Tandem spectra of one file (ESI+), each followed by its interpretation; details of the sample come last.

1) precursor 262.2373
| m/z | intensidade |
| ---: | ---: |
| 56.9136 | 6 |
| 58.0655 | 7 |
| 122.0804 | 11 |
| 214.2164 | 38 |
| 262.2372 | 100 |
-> C14H32NO3+; most likely C14H31NO3 as [M+H]+. No structure assigned. Confidence 0.76. RT = 2.2 min.
Fragment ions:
- 58.0655 C3H8N+
- 122.0804 C4H12NO3+
- 214.2164 C13H28NO+ (CH4O2 lost)
- 262.2372 C14H32NO3+ precursor

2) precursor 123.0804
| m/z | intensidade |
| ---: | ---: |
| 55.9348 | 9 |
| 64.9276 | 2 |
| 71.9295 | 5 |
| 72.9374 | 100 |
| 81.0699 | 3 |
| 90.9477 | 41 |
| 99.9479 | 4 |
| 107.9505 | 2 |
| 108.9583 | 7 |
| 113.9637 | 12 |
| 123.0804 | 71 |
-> Best ion formula, uncertain: C8H11O+. May be an in-source fragment. Much of the strong signal is not assigned to this ion. RT = 2.2 min

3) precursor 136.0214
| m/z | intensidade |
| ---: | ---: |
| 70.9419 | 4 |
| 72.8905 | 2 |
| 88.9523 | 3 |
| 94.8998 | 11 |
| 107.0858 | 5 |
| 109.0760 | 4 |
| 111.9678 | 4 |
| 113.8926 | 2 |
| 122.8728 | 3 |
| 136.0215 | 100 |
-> Reads as inorganic or metal-containing ion. This scan alone may not settle the call. Confidence 0.78. RT = 2.4 min

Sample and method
Mass spectrometer: Q Exactive
Run type: blank
Method: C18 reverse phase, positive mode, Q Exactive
Dataset: ONR Primary - Stool
Repository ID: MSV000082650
